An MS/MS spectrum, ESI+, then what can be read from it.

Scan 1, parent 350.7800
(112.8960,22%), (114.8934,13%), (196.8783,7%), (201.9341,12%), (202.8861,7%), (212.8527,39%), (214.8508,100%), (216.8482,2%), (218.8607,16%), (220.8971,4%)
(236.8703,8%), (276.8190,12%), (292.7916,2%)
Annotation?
Likely inorganic or metal-containing ion. Observed at 16 s.

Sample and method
Organism or sample type: Homo sapiens
Mass spectrometer: Q Exactive
Preparation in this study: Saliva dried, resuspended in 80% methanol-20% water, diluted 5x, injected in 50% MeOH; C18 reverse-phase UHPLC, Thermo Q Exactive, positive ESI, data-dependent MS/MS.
Material: saliva
Time: waking
Extract: 80% methanol
Data set: SEED - Saliva Dataset
Tags: saliva, human, SEED
Accession: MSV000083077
